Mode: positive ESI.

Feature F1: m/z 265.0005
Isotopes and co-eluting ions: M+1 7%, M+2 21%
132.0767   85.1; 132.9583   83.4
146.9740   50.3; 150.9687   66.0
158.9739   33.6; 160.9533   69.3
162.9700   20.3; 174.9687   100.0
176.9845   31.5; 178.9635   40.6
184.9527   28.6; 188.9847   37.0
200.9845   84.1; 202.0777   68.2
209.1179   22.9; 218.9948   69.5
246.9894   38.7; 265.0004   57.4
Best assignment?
Reads as inorganic or metal-containing ion. Confidence 0.80. RT 2.9 min. Collision energy 25.

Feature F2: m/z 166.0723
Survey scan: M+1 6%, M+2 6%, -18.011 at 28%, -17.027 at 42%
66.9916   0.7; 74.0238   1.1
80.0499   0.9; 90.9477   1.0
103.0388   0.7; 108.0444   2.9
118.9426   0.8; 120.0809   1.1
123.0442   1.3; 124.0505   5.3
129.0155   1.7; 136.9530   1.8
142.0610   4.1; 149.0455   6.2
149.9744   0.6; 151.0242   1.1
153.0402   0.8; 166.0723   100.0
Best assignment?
Composition C6H8N5O+; not identified further. A better scan would help confirm this. RT 3.0 min. Collision energy 25.

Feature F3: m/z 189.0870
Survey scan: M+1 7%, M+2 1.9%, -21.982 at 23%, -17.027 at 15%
76.9155   2.1; 83.0185   2.2
84.0444   41.3 "C4H6NO+"; 84.0809   3.2
100.0697   2.5; 111.0445   2.4
121.9727   2.4; 128.0706   9.2 "C6H10NO2+ loss of CH3NO2"
130.0498   100.0 "C5H8NO3+ loss of C2H5NO"; 137.1010   2.3
142.0860   3.9; 147.0765   3.0
150.9369   3.7; 167.0553   3.2
172.0603   8.1 "C7H10NO4+ loss of NH3"
Annotation?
Likely Aceglutamide, CC(=O)NC(CCC(N)=O)C(=O)O (C7H12N2O4, [M+H]+). Likely class: Carboxylic acids and derivatives. Confidence 0.76. RT 3.0 min. Collision energy 25.
Chance of each structure for C7H12N2O4 [M+H]+: 0.76 Aceglutamide, CC(=O)NC(CCC(N)=O)C(=O)O; 0.24 other

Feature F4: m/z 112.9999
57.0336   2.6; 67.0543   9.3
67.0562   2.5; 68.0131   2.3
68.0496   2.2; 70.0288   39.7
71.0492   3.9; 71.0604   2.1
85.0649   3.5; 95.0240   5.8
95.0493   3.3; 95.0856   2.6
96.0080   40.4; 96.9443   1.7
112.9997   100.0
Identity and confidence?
Unassigned. The spectrum may be mixed. RT 3.0 min. Collision energy 25.

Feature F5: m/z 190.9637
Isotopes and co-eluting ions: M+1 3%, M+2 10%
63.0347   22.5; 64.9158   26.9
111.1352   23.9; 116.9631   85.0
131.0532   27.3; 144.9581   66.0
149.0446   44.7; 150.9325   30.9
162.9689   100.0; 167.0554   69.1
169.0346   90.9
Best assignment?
Neutral losses: CO to 162.9689, CH2O2 to 144.9581, C2H2O3 to 116.9631. RT 3.0 min. Collision energy 25.

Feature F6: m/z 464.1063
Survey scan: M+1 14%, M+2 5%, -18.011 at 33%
126.0550   11.8 "C6H8NO2+"; 138.0548   66.7 "C7H8NO2+"
144.0655   12.4 "C6H10NO3+"; 168.0654   38.1 "C8H10NO3+"
186.0760   45.1 "C8H12NO4+"; 202.0777   9.9
204.0867   100.0 "C8H14NO5+"; 205.0902   8.4
222.0974   13.2 "C8H16NO6+"; 366.1399   66.6 "C14H24NO10+ loss of H2O4S"
367.1425   9.8; 383.0521   3.6
Best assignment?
[M+H]+ of C14H25NO14S; a weak lead is beta-Galp4S-(1->4)-GlcpNAc, CC(=O)NC1C(O)OC(CO)C(OC2OC(CO)C(OS(=O)(=O)O)C(O)C2O)C1O or something close to it. Likely class: Organooxygen compounds. Confidence 0.50. RT 3.0 min. Collision energy 25.
Chance of each structure for C14H25NO14S [M+H]+: 0.13 beta-Galp6S-(1->4)-GlcpNAc, CC(=O)NC1C(O)OC(CO)C(OC2OC(COS(=O)(=O)O)C(O)C(O)C2O)C1O; 0.06 beta-Galp4S-(1->4)-GlcpNAc, CC(=O)NC1C(O)OC(CO)C(OC2OC(CO)C(OS(=O)(=O)O)C(O)C2O)C1O; 0.05 CC(=O)NC1C(O)OC(CO)C(OC2OC(C(O)S(=O)(=O)O)C(O)C(O)C2O)C1O; 0.04 beta-Galp3S-(1->4)-GlcpNAc, CC(=O)NC1C(O)OC(CO)C(OC2OC(CO)C(O)C(OS(=O)(=O)O)C2O)C1O; 0.04 beta-Galp3S-(1->3-)-GalpNAc, CC(=O)NC1C(O)OC(CO)C(O)C1OC1OC(CO)C(O)C(OS(=O)(=O)O)C1O; 0.68 other

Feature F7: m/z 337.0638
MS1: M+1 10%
80.1063   2.9; 108.0996   3.1
124.0010   2.7; 169.0357   100.0 "C5H5N4O3+"
170.0393   5.9; 174.0755   3.0
202.0777   9.0; 241.1381   3.1
276.0012   3.1; 332.6632   4.0
Identity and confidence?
Likely Uric acid, O=c1[nH]c(=O)c2[nH]c(O)nc2[nH]1 (C5H4N4O3, [2M+H]+). Likely class: Imidazopyrimidines. This ion alone may not settle the call. Confidence 0.80. RT 3.1 min. Collision energy 25.

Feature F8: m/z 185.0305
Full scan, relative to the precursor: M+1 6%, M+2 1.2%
69.0699   6.4; 69.9925   3.5
71.0240   15.7 "C2H3N2O+"; 81.0702   3.2
93.0702   3.8; 97.0650   3.2
107.0857   4.9; 114.0299   23.8 "C3H4N3O2+ loss of C2HNO2"
115.0137   3.6; 116.9718   33.6
117.9796   65.1; 121.0648   3.3
121.1014   3.5; 138.0551   5.2
141.0408   3.8; 142.0246   100.0 "C4H4N3O3+ loss of HNCO"
161.9696   11.4; 185.0307   8.7 "C5H5N4O4+ (precursor)"
Annotation?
C5H5N4O4+; most likely C5H4N4O4 as [M+H]+. No structure assigned. Confidence 0.83. RT 3.1 min. Collision energy 25.
Chance of each structure for C5H4N4O4 [M+H]+: 0.18 1,3,6,8-Tetraazaspiro[4.4]nonane-2,4,7,9-tetrone, O=C1NC(=O)C2(N1)NC(=O)NC2=O; 0.06 5-Hydroxyisourate, O=C1N=C(O)C2(O)NC(O)=NC2=N1; 0.03 4-hydroxy-3,9-dihydropurine-2,6,8-trione, O=C1N=C2C(=O)NC(=O)NC2(O)N1; 0.03 O=C1NC(=O)N2C(=O)NC(=O)C2N1 (in silico); 0.70 other

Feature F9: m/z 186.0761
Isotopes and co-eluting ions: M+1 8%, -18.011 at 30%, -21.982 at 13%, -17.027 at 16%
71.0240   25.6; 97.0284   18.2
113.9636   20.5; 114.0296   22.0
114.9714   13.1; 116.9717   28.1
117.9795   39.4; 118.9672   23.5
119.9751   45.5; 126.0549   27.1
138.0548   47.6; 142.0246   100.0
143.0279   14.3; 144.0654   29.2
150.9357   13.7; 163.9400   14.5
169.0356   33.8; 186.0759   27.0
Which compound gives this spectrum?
Best ion formula, uncertain: C8H12NO4+. Possibly formed in the source. RT 3.1 min. Collision energy 25.

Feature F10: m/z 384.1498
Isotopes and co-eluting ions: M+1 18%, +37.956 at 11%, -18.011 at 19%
66.0405   14.5; 85.1051   13.0
126.0551   17.9 "C6H8NO2+"; 127.1115   24.5 "C8H15O+"
129.0544   27.6 "C6H9O3+"; 138.0546   31.3 "C7H8NO2+"
146.9440   13.2; 150.8364   15.0
164.9595   16.6; 168.0652   24.8 "C8H10NO3+"
186.0762   22.5 "C8H12NO4+"; 202.0777   46.8
204.0866   100.0 "C8H14NO5+"; 216.7836   15.2
222.0973   26.9 "C8H16NO6+"
What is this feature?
[M+H]+ of C14H25NO11; a weak lead is Glycan Lacto-N-biose, CC(=O)NC1C(O)OC(CO)C(O)C1OC1OC(CO)C(O)C(O)C1O or something close to it. Confidence 0.58. RT 3.2 min. Collision energy 25.
Chance of each structure for C14H25NO11 [M+H]+: 0.18 Gal.beta.1-4GlcNAc, CC(=O)NC1C(O)OC(CO)C(OC2OC(CO)C(O)C(O)C2O)C1O; 0.16 beta-GalNAc-(1->4)-Gal, CC(=O)NC1C(OC2C(CO)OC(O)C(O)C2O)OC(CO)C(O)C1O; 0.15 beta-Galp-(1->6)-GlcNAcp, CC(=O)NC1C(O)OC(COC2OC(CO)C(O)C(O)C2O)C(O)C1O; 0.12 GlcNAcbeta1-3Galbeta, CC(=O)NC1C(OC2C(O)C(O)OC(CO)C2O)OC(CO)C(O)C1O; 0.06 Glycan Lacto-N-biose, CC(=O)NC1C(O)OC(CO)C(O)C1OC1OC(CO)C(O)C(O)C1O; 0.33 other

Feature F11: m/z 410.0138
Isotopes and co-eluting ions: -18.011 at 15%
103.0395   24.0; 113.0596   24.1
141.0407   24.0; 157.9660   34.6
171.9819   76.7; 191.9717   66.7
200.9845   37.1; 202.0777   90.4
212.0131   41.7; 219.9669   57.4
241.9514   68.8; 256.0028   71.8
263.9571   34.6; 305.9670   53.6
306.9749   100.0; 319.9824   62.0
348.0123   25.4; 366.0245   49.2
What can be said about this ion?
Neutral losses: CO2 to 366.0245, C6H10O4 to 263.9571. Low-mass fragments fit 113.0596 C6H9O2+, 103.0395 C4H7O3+. RT 3.5 min. Collision energy 25.

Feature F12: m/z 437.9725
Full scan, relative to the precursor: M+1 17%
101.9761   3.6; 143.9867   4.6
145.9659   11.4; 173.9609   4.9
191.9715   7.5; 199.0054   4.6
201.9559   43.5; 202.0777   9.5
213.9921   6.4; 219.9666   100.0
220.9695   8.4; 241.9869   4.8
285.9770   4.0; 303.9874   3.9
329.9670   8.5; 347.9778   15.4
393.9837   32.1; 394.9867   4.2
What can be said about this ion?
Reads as inorganic or metal-containing ion. Confidence 0.80. RT 3.5 min. Collision energy 25.

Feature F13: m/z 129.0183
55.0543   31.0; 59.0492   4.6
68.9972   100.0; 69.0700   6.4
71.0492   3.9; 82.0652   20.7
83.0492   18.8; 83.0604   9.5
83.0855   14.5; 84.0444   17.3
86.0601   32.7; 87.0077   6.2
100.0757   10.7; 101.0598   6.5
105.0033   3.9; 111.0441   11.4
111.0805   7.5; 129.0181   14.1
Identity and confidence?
Best ion formula, uncertain: C5H5O4+. Possibly formed in the source. The spectrum may be mixed. RT 3.5 min. Collision energy 25.

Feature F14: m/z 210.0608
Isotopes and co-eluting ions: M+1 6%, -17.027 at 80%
78.9171   16.1; 109.1012   14.6
129.0182   100.0 "C5H5O4+ loss of CH7NO3"; 147.0287   40.7 "C5H7O5+ loss of CH5NO2"
157.0130   50.7 "C6H5O5+ loss of 2 H2O + NH3"; 164.0708   21.5
202.0777   43.7
Identity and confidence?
Likely Citric acid, O=C(O)CC(O)(CC(=O)O)C(=O)O (C6H8O7, [M+NH4]+). Confidence 0.86. RT 3.5 min. Collision energy 25.
Chance of each structure for C6H8O7 [M+NH4]+: 0.86 Citric acid, O=C(O)CC(O)(CC(=O)O)C(=O)O; 0.14 other

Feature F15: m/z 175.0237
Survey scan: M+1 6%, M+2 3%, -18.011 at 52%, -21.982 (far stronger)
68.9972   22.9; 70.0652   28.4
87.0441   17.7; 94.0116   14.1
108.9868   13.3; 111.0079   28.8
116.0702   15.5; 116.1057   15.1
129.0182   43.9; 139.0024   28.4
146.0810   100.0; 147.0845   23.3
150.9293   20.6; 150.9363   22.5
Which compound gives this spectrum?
Neutral losses: 2 H2O to 139.0024, CH2O2 to 129.0182, CH2O2 + H2O to 111.0079. Low-mass fragments fit 129.0182 C5H5O4+, 111.0079 C5H3O3+, 87.0441 C4H7O2+. RT 3.5 min. Collision energy 25.

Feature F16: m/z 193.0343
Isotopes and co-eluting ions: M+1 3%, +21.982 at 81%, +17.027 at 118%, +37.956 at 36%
87.8697   15.3; 111.0073   17.6 "C5H3O3+ loss of CH6O4"
118.0652   16.3; 129.0182   100.0 "C5H5O4+ loss of CH2O2 + H2O"
133.1013   18.1; 139.0025   33.0
157.0131   28.1 "C6H5O5+ loss of 2 H2O"; 171.1608   14.6
173.7940   15.5
Which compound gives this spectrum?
Likely Citric acid, O=C(O)CC(O)(CC(=O)O)C(=O)O (C6H8O7, [M+H]+). Likely class: Carboxylic acids and derivatives. Confidence 0.85. RT 3.5 min. Collision energy 25.
Chance of each structure for C6H8O7 [M+H]+: 0.85 Citric acid, O=C(O)CC(O)(CC(=O)O)C(=O)O; 0.15 other

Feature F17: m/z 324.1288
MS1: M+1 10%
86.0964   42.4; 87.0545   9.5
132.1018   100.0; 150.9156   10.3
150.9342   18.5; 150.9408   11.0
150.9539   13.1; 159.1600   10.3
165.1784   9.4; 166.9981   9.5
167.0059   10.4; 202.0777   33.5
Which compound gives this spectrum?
Low-mass fragments fit 132.1018 C6H14NO2+, 86.0964 C5H12N+. Commonly read as 86.0964 (leucine or isoleucine immonium), though other structures fit. RT 3.5 min. Collision energy 25.

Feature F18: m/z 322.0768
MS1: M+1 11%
84.0444   23.2 "C4H6NO+"; 94.9977   7.3 "CH3O5+"
130.0498   100.0 "C5H8NO3+"; 153.1660   8.6
202.0777   29.4; 202.8379   7.0
Identity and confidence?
Best ion formula, uncertain: C11H16NO10+. Likely class: Carboxylic acids and derivatives. Confidence 0.72. RT 3.6 min. Collision energy 25.
Chance of each structure for C11H15NO10 [M+H]+: 0.38 O=C(O)CCC(NC(=O)C(O)(CC(=O)O)CC(=O)O)C(=O)O; 0.05 NC(CCC(=O)OC(CC(=O)O)(CC(=O)O)C(=O)O)C(=O)O; 0.04 O=C(O)CCC(NC(=O)CC(O)(CC(=O)O)C(=O)O)C(=O)O; 0.04 NC(CCC(=O)OC(=O)CC(O)(CC(=O)O)C(=O)O)C(=O)O; 0.49 other

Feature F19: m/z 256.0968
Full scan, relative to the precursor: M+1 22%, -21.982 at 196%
104.9398   5.8; 105.0700   6.8 "C8H9+"
117.9906   7.1; 165.0697   19.5 "C13H9+ loss of C2H5NO3"
180.0804   8.4 "C13H10N+ loss of C2H4O3"; 182.0962   100.0 "C13H12N+ loss of C2H2O3"
183.0995   11.6; 202.0777   18.8
210.0914   46.3 "C14H12NO+ loss of CH2O2"; 228.1021   88.7 "C14H14NO2+ loss of CO"
229.1051   6.1
Which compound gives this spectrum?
C15H14NO3+; most likely C15H13NO3 as [M+H]+. No structure assigned. Confidence 0.79. RT 3.7 min. Collision energy 25.
Chance of each structure for C15H13NO3 [M+H]+: 0.16 O=Cc1ccc2n1C(Cc1ccccc1)C(=O)OC2; 0.84 other

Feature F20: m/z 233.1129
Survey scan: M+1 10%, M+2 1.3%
56.0496   1.2; 58.0653   60.5 "C3H8N+"
84.0445   66.2 "C4H6NO+"; 102.0550   2.5
104.0707   100.0 "C4H10NO2+"; 105.0740   1.9
124.0757   1.5; 130.0499   32.4 "C5H8NO3+"
142.0862   8.7 "C7H12NO2+ loss of C2H5NO3"; 169.0970   1.3
170.0812   49.9 "C8H12NO3+ loss of CH5NO2"; 171.0844   2.6
187.1085   1.3; 202.0777   2.3
215.1025   3.2; 216.0867   31.7 "C9H14NO5+ loss of NH3"
217.0897   1.4; 233.1131   34.3 "C9H17N2O5+ (precursor)"
Identity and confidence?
Likely gamma-Glutamyl-2-aminobutyric acid, CCC(NC(=O)CCC(N)C(=O)O)C(=O)O (C9H16N2O5, [M+H]+). Confidence 0.82. RT 3.7 min. Collision energy 25.
Chance of each structure for C9H16N2O5 [M+H]+: 0.82 gamma-Glutamyl-2-aminobutyric acid, CCC(NC(=O)CCC(N)C(=O)O)C(=O)O; 0.18 other

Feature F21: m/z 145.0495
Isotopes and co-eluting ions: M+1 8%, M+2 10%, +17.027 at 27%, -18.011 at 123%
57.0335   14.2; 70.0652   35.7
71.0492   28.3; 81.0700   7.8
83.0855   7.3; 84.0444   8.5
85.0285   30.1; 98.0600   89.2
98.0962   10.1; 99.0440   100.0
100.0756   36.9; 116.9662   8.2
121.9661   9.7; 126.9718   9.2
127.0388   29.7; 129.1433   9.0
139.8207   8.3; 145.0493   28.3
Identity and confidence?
Neutral losses: H2O to 127.0388, CH2O2 to 99.0440, C2H4O2 to 85.0285, C2H2O3 to 71.0492. Low-mass fragments fit 127.0388 C6H7O3+, 99.0440 C5H7O2+, 85.0285 C4H5O2+, 84.0444 C4H6NO+, 71.0492 C4H7O+, 57.0335 C3H5O+. RT 4.0 min. Collision energy 25.

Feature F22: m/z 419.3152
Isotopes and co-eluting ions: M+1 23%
71.0855   49.7 "C5H11+"; 85.1012   42.0 "C6H13+"
127.1482   5.4 "C9H19+"; 146.0958   4.4
149.0231   100.0 "C8H5O3+"; 150.9258   5.1
150.9364   5.9; 150.9471   5.2
150.9685   4.1; 197.2105   5.1
202.0777   15.6; 226.1691   4.8
233.0468   5.0; 390.3024   5.4
What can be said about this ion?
[M+H]+ of C26H42O4; probably Diisononyl phthalate, CC(C)CCCCCCOC(=O)c1ccccc1C(=O)OCCCCCCC(C)C or a near isomer. Likely class: Benzene and substituted derivatives. Confidence 0.82. RT 4.0 min. Collision energy 25.
Chance of each structure for C26H42O4 [M+H]+: 0.20 Diisononyl phthalate, CC(C)CCCCCCOC(=O)c1ccccc1C(=O)OCCCCCCC(C)C; 0.09 Bis(3,5,5-trimethylhexyl) phthalate, CC(CCOC(=O)c1ccccc1C(=O)OCCC(C)CC(C)(C)C)CC(C)(C)C; 0.05 bis(2,4-dimethylheptyl) benzene-1,2-dicarboxylate, CCCC(C)CC(C)COC(=O)c1ccccc1C(=O)OCC(C)CC(C)CCC; 0.04 Dinonyl phthalate, CCCCCCCCCOC(=O)c1ccccc1C(=O)OCCCCCCCCC; 0.62 other

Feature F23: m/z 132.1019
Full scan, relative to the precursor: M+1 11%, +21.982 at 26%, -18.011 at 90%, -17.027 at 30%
69.0698   5.2 "C5H9+ loss of CH5NO2"; 72.0446   3.6
72.9371   26.3; 85.0759   2.6
86.0601   3.3; 86.0964   100.0 "C5H12N+ loss of CH2O2"
90.0550   6.9 "C3H8NO2+ loss of C3H6"; 90.9477   28.2
90.9975   1.8; 105.1240   1.6
108.9583   3.8; 113.9636   25.6
114.0551   2.0; 128.0119   1.6
132.1019   7.2 "C6H14NO2+ (precursor)"
Which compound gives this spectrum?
Best ion formula, uncertain: C6H14NO2+. This spectrum alone may not be enough to confirm it. Confidence 0.84. RT 4.4 min. Collision energy 25.
Chance of each structure for C6H13NO2 [M+H]+: 0.18 Leucine, CC(C)CC(N)C(=O)O; 0.08 Isoleucine, CCC(C)C(N)C(=O)O; 0.74 other

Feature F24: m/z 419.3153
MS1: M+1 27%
71.0855   46.3 "C5H11+"; 79.1055   6.4
85.1012   37.5 "C6H13+"; 95.0055   5.0
108.0893   4.8; 109.0558   4.7
120.9497   5.5; 149.0231   100.0 "C8H5O3+"
167.0337   8.1 "C8H7O4+"; 193.8108   4.8
196.0757   5.8; 202.0777   18.5
321.3046   5.1; 353.7441   5.5
What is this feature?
[M+H]+ of C26H42O4; probably Diisononyl phthalate, CC(C)CCCCCCOC(=O)c1ccccc1C(=O)OCCCCCCC(C)C or a near isomer. Likely class: Benzene and substituted derivatives. Confidence 0.82. RT 4.6 min. Collision energy 25.
Chance of each structure for C26H42O4 [M+H]+: 0.20 Diisononyl phthalate, CC(C)CCCCCCOC(=O)c1ccccc1C(=O)OCCCCCCC(C)C; 0.09 Bis(3,5,5-trimethylhexyl) phthalate, CC(CCOC(=O)c1ccccc1C(=O)OCCC(C)CC(C)(C)C)CC(C)(C)C; 0.05 bis(2,4-dimethylheptyl) benzene-1,2-dicarboxylate, CCCC(C)CC(C)COC(=O)c1ccccc1C(=O)OCC(C)CC(C)CCC; 0.04 Dinonyl phthalate, CCCCCCCCCOC(=O)c1ccccc1C(=O)OCCCCCCCCC; 0.62 other

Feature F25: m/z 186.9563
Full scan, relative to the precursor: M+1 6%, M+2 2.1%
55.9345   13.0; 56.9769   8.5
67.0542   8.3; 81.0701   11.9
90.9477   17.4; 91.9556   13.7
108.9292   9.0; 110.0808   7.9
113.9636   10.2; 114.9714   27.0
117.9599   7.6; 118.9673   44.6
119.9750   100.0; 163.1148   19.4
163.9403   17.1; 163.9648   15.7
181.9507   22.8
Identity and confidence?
Reads as inorganic or metal-containing ion. Confidence 0.80. RT 4.7 min. Collision energy 25.

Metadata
Species: Homo sapiens
MS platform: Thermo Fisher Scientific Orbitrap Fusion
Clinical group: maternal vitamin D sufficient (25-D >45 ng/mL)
Extract: methanol
Material: infant stool
This injection: sample source: Infant Stool MS Ionization; vitamin d status: High; chromatography: Reversed phase; Phenomenex Luna C18 (100 mm x 1 mm, 3-micron, 100 angstrom Pore)
Project: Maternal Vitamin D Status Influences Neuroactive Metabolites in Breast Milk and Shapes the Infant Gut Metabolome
